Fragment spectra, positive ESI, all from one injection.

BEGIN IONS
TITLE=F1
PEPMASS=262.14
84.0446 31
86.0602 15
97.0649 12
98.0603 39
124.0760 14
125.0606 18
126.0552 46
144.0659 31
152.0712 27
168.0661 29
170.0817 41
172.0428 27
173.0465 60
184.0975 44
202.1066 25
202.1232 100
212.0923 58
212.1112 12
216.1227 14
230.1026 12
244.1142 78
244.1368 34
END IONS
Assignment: By mass alone: 170.0817 C8H12NO3+, 168.0661 C8H10NO3+, 152.0712 C8H10NO2+, 144.0659 C6H10NO3+, 126.0552 C6H8NO2+, 124.0760 C7H10NO+, 98.0603 C5H8NO+, 97.0649 C6H9O+, 86.0602 C4H8NO+, 84.0446 C4H6NO+. Often a marker: 84.0446 (glutamate or glutamine fragment); isomers are possible. Retention 1.4 min.

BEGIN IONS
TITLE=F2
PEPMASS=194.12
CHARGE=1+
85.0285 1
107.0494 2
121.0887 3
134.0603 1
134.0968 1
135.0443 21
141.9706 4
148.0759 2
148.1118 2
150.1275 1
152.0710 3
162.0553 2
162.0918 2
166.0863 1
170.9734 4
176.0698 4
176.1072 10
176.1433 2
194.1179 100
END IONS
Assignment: Unassigned. Retention 1.4 min.

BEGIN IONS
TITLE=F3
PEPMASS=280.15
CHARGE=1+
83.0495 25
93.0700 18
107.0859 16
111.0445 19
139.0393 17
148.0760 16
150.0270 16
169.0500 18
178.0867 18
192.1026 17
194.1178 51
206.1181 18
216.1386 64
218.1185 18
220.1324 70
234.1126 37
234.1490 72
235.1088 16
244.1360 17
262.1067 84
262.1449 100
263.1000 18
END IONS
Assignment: By mass alone: 107.0859 C8H11+, 83.0495 C5H7O+. Retention 1.4 min.

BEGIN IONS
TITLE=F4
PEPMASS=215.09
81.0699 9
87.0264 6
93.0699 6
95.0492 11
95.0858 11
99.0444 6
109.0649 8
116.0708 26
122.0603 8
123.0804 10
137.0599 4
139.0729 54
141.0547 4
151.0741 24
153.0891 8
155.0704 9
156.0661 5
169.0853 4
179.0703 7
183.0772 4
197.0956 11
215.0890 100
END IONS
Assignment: By mass alone: 156.0661 C7H10NO3+, 155.0704 C8H11O3+, 141.0547 C7H9O3+, 137.0599 C8H9O2+, 123.0804 C8H11O+, 122.0603 C7H8NO+, 109.0649 C7H9O+, 99.0444 C5H7O2+, 95.0858 C7H11+, 95.0492 C6H7O+, 93.0699 C7H9+, 81.0699 C6H9+. Retention 1.5 min.

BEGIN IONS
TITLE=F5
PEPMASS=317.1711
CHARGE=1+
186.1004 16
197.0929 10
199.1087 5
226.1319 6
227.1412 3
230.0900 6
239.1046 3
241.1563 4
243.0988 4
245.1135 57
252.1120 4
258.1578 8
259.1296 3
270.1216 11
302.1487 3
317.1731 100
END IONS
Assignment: Unassigned. Retention 1.5 min.

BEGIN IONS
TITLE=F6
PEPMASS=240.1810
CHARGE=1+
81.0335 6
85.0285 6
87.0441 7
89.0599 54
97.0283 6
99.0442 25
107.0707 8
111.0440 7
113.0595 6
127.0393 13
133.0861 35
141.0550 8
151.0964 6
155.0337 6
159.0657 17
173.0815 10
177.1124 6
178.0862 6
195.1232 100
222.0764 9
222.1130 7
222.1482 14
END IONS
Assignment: By mass alone: 107.0707 C4H11O3+. Retention 1.5 min.

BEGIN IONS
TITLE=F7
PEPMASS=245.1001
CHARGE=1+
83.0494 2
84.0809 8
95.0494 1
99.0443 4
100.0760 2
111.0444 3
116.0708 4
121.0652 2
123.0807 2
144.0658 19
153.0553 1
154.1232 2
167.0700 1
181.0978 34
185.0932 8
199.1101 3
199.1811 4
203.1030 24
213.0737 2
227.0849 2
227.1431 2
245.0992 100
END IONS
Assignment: By mass alone: 116.0708 C5H10NO2+, 84.0809 C5H10N+. Often a marker: 84.0809 (lysine or pipecolate immonium); isomers are possible. Retention 1.5 min.

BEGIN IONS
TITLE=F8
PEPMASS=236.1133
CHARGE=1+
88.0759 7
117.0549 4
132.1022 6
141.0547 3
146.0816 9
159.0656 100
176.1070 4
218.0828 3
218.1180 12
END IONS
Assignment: By mass alone: 159.0656 C7H11O4+, 146.0816 C6H12NO3+, 132.1022 C6H14NO2+, 88.0759 C4H10NO+. Retention 1.5 min.

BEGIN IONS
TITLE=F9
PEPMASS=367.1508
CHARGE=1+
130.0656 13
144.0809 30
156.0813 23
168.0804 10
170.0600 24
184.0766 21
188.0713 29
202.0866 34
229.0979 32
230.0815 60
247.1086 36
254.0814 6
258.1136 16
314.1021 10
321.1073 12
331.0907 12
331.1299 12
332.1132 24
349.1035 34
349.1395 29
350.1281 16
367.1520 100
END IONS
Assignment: By mass alone: 156.0813 C11H10N+, 144.0809 C10H10N+, 130.0656 C9H8N+. Often a marker: 130.0656 (indole methylene); isomers are possible. Retention 1.5 min.

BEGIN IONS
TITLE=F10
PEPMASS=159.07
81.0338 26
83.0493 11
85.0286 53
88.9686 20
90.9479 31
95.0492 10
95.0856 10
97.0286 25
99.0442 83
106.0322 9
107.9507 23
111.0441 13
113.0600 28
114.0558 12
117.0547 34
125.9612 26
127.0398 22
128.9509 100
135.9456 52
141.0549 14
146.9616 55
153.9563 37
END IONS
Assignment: Reads as inorganic or metal-containing ion. This scan alone may not settle the call. Retention 1.5 min.

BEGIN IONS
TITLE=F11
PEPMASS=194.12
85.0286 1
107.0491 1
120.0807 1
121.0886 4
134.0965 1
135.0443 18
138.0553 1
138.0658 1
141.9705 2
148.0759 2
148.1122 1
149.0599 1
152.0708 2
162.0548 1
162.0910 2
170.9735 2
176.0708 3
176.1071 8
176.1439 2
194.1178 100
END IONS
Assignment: Not annotated. Retention 1.5 min.

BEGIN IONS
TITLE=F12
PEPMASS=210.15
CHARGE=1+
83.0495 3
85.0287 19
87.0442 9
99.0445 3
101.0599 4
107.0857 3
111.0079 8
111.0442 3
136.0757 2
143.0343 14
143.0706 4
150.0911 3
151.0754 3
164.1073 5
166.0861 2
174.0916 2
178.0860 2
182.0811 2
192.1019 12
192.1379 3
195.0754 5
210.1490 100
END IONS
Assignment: By mass alone: 164.1073 C10H14NO+, 150.0911 C9H12NO+, 136.0757 C8H10NO+, 111.0442 C6H7O2+, 107.0857 C8H11+, 101.0599 C5H9O2+, 99.0445 C5H7O2+, 87.0442 C4H7O2+, 85.0287 C4H5O2+, 83.0495 C5H7O+. Retention 1.5 min.

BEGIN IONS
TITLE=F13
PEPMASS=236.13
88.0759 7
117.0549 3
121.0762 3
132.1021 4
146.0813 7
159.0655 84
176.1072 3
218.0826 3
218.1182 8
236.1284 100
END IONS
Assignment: By mass alone: 146.0813 C6H12NO3+, 132.1021 C6H14NO2+, 88.0759 C4H10NO+. Retention 1.6 min.

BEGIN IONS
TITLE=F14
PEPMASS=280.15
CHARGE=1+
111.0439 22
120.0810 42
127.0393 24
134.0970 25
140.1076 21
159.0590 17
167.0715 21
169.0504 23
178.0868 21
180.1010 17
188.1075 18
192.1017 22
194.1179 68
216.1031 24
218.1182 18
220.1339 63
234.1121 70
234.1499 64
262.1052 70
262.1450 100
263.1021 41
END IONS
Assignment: By mass alone: 140.1076 C8H14NO+, 134.0970 C9H12N+, 120.0810 C8H10N+, 111.0439 C6H7O2+. Often a marker: 120.0810 (phenylalanine immonium); isomers are possible. Retention 1.6 min.

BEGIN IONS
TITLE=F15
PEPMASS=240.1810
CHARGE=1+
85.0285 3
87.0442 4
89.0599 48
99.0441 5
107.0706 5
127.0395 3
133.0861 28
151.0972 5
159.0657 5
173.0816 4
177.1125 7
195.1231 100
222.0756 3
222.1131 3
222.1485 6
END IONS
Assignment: By mass alone: 151.0972 C6H15O4+. Retention 1.6 min.

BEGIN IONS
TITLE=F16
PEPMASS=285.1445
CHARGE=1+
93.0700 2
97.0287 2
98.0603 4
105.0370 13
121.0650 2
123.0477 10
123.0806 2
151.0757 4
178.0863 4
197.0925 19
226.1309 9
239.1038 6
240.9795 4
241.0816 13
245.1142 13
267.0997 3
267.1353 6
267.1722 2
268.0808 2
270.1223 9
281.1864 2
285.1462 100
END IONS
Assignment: By mass alone: 151.0757 C9H11O2+, 123.0806 C8H11O+, 121.0650 C8H9O+, 98.0603 C5H8NO+, 97.0287 C5H5O2+, 93.0700 C7H9+. Retention 1.6 min.

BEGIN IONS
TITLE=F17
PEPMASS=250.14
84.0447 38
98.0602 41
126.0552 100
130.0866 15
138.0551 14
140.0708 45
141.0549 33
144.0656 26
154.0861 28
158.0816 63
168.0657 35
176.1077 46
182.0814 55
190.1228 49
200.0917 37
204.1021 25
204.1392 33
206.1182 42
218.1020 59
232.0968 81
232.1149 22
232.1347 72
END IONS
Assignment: By mass alone: 158.0816 C7H12NO3+, 154.0861 C8H12NO2+, 144.0656 C6H10NO3+, 141.0549 C7H9O3+, 140.0708 C7H10NO2+, 130.0866 C6H12NO2+, 126.0552 C6H8NO2+, 98.0602 C5H8NO+, 84.0447 C4H6NO+. Often a marker: 84.0447 (glutamate or glutamine fragment); isomers are possible. Retention 1.6 min.

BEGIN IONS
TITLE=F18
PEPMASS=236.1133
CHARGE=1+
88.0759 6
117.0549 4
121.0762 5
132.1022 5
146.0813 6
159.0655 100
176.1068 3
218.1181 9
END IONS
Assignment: By mass alone: 159.0655 C7H11O4+, 146.0813 C6H12NO3+, 132.1022 C6H14NO2+, 121.0762 C7H9N2+, 88.0759 C4H10NO+. Retention 1.6 min.

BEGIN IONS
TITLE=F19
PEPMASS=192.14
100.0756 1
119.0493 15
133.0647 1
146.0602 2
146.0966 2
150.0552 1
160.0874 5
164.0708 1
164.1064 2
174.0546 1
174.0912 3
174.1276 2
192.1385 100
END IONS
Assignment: By mass alone: 174.1276 C12H16N+, 146.0966 C10H12N+, 100.0756 C5H10NO+. Retention 1.6 min.

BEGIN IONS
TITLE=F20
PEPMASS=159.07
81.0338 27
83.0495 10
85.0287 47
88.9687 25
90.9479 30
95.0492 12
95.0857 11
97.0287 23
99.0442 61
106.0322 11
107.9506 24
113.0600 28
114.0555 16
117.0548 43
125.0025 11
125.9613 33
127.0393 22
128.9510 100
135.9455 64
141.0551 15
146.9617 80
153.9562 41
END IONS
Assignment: Reads as inorganic or metal-containing ion. This scan alone may not settle the call. Retention 1.6 min.

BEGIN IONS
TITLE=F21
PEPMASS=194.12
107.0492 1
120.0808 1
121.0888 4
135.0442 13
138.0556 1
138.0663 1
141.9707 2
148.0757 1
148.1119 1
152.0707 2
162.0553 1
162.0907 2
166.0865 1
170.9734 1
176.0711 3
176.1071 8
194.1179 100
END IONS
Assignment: By mass alone: 138.0556 C7H8NO2+. Retention 1.6 min.

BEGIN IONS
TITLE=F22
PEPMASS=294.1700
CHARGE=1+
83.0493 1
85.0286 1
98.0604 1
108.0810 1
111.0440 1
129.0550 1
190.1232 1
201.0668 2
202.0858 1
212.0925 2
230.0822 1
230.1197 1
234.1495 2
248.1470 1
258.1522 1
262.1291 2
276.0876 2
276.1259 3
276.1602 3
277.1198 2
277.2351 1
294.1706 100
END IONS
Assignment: By mass alone: 129.0550 C6H9O3+, 111.0440 C6H7O2+, 108.0810 C7H10N+, 98.0604 C5H8NO+, 85.0286 C4H5O2+, 83.0493 C5H7O+. Retention 1.6 min.

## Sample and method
Source given for the study: environmental samples
Acquired on: Q Exactive
Preparation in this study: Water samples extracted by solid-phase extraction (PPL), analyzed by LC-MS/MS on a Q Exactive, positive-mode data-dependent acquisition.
Extract: solid-phase extraction (PPL)
Setting: coral reef, Moorea
Material: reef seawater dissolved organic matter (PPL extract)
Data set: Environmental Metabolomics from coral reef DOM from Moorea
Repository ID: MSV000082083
